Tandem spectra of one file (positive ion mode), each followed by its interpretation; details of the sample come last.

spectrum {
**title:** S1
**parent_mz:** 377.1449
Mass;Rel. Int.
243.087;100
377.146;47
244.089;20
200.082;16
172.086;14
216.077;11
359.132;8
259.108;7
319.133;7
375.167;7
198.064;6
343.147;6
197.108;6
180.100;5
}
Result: Tentatively Riboflavin, Cc1cc2nc3c(=O)[nH]c(=O)nc-3n(CC(O)C(O)C(O)CO)c2cc1C (C17H20N4O6, [M+H]+). Class: Pteridines and derivatives. Eluted at 2.7 min.
Structure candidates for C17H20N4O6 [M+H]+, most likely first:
  Riboflavin, Cc1cc2nc3c(=O)[nH]c(=O)nc-3n(CC(O)C(O)C(O)CO)c2cc1C: 0.57
  Cc1cc2nc(-c3nnco3)c(=O)n(CC(O)C(O)C(O)CO)c2cc1C: 0.11
  Cc1cc2nc3[nH]c(=O)n(CC(O)C(O)C(O)CO)c(=O)c3nc2cc1C: 0.08
  Cc1cccc2c1nc1c(=O)n(C)c(=O)nc-1n2CC(O)C(O)C(O)CO: 0.06
  Cc1cc2nc3c(=O)[nH]c(=O)[nH]c3nc2cc1CCC(O)C(O)C(O)CO: 0.04
  none of these: 0.14
Fragment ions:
  377.146: precursor
  259.108: C14H15N2O3+ (C3H6N2O3 lost)
  216.077: C11H10N3O2+ (C6H11NO4 lost)
  200.082: C11H10N3O+ (C6H11NO5 lost)
  197.108: C13H13N2+ (C4H8N2O6 lost)
  172.086: C10H10N3+

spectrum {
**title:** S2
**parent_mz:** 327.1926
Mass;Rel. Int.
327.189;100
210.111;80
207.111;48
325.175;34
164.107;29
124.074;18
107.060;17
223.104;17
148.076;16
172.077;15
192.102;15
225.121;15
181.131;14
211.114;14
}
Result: Ion formula probably C16H27N2O5+. A better scan would help confirm this. Eluted at 2.7 min.

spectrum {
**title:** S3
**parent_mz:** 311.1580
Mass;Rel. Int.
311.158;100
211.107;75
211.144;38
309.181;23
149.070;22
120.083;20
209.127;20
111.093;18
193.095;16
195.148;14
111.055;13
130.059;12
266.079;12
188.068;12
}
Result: Likely formula C15H22N2O5 ([M+H]+, ion C15H23N2O5+). A better scan would help confirm this. Eluted at 2.6 min.
Fragment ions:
  311.158: precursor
  211.144: C11H19N2O2+ (C4H4O3 lost)
  211.107: C10H15N2O3+ (C5H8O2 lost)
  209.127: C11H17N2O2+ (C4H6O3 lost)
  195.148: C11H19N2O+ (C4H4O4 lost)
  149.070: C8H9N2O+ (C7H14O4 lost)
  111.093: C6H11N2+
  111.055: C5H7N2O+

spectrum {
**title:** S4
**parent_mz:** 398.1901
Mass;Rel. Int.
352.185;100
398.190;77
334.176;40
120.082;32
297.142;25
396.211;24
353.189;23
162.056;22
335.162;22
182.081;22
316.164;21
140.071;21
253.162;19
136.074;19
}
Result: Losses from the precursor: CH2O2 to 352.185, CH2O2 + H2O to 334.176. Low-mass fragments fit 140.071 C7H10NO2+. No confident formula. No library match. Eluted at 2.6 min.

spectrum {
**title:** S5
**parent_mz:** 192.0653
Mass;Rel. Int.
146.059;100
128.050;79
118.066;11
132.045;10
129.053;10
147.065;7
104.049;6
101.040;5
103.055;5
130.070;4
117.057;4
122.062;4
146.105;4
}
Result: [M+H]+ of C10H9NO3, probably (2-oxo-2,3-dihydro-1H-indol-3-yl)acetic acid, O=C(O)CC1C(O)=Nc2ccccc21. Eluted at 2.7 min.
Structure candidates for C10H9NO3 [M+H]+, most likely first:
  (2-oxo-2,3-dihydro-1H-indol-3-yl)acetic acid, O=C(O)CC1C(O)=Nc2ccccc21: 0.84
  none of these: 0.16
Fragment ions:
  146.059: C9H8NO+ (CH2O2 lost)
  132.045: C8H6NO+ (*C1C(O)=Nc2ccccc21)
  128.050: C9H6N+ (CH2O2 + H2O lost)
  118.066: C8H8N+ (C2H2O3 lost)
  104.049: C7H6N+ (C3H4O3 lost)

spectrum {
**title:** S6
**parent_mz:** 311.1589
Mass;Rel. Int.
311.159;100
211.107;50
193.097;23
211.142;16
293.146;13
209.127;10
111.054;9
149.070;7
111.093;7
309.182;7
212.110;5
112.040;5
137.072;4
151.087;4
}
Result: Ion formula probably C15H23N2O5+. Eluted at 2.6 min.
Fragment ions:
  311.159: precursor
  211.107: C10H15N2O3+ (C5H8O2 lost)
  209.127: C11H17N2O2+ (C4H6O3 lost)
  193.097: C10H13N2O2+ (C5H10O3 lost)
  151.087: C8H11N2O+ (C7H12O4 lost)
  149.070: C8H9N2O+ (C7H14O4 lost)
  137.072: C7H9N2O+ (C8H14O4 lost)
  111.054: C5H7N2O+

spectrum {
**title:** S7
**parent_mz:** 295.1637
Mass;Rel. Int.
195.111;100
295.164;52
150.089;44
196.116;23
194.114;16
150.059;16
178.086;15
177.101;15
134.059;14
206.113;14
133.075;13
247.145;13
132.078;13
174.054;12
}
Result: Likely formula C15H22N2O4 ([M+H]+, ion C15H23N2O4+). A better scan would help confirm this. Eluted at 2.7 min.
Fragment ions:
  295.164: precursor
  247.145: C14H19N2O2+ (CH4O2 lost)
  195.111: C10H15N2O2+ (C5H8O2 lost)
  178.086: C10H12NO2+ (C5H11NO2 lost)
  177.101: C10H13N2O+ (C5H10O3 lost)
  134.059: C8H8NO+ (C7H15NO3 lost)

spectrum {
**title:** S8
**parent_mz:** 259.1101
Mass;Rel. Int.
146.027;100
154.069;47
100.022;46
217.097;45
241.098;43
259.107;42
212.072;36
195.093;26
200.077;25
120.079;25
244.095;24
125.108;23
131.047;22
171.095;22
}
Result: Ion formula probably C11H19N2O3S+. Eluted at 2.7 min.

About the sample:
Source: Homo sapiens
MS platform: maXis
Material: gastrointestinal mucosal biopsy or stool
Method: aqueous extract, maXis
Dataset: Human dataset
